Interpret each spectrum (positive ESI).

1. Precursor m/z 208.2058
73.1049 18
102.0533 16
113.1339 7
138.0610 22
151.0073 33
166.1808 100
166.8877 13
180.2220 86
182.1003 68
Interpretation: Tentative composition C14H26N+. Some main peaks are unassigned, so the spectrum may be mixed. Retention 5291 s.

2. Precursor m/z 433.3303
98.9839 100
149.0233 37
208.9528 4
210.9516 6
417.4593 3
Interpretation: Tentative composition C27H45O4+. Some main peaks are unassigned, so the spectrum may be mixed. Retention 5292 s.

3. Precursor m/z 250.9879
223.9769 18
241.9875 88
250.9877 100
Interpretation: Likely inorganic or metal-containing ion. (p = 0.80). Retention 5297 s.

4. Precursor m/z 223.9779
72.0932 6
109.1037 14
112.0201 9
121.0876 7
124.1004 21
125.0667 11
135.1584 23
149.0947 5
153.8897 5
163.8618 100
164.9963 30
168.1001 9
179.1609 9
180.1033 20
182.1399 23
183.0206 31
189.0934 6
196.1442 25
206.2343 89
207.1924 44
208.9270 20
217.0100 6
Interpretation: Likely inorganic or metal-containing ion. A better scan would help confirm this. (p = 0.78). Retention 5311 s.

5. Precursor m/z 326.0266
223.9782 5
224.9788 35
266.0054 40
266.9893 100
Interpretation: Losses from the precursor: C2H4O2 to 266.0054. Ranked ion formulas (unconfirmed): C12H12N3O4S2+ (score 0.67, explains 96%). Top candidate: [M+H]+ of C12H11N3O4S2. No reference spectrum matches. Retention 5324 s.

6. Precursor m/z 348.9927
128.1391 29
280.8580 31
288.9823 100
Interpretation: Tentative composition C8H10KN2O11+. A better scan would help confirm this. (p = 0.75). Retention 5326 s.

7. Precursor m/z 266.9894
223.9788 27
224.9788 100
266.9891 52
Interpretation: Likely inorganic or metal-containing ion. (p = 0.80). Retention 5340 s.

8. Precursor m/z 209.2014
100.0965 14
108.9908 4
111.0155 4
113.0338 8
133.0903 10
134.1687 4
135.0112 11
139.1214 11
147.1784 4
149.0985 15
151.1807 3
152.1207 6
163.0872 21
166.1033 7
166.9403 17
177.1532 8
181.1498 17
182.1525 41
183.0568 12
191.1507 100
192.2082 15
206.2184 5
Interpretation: The ion is C13H25N2+. A better scan would help confirm this. Some main peaks are unassigned, so the spectrum may be mixed. Retention 5353 s.

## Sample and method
Sample origin: Homo sapiens
MS platform: LTQ Orbitrap Velos
Material: primary lung fibroblasts
Method: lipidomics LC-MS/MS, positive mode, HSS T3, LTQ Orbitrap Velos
Treatment: icMERS-CoV infection
Time: 48 h
Project: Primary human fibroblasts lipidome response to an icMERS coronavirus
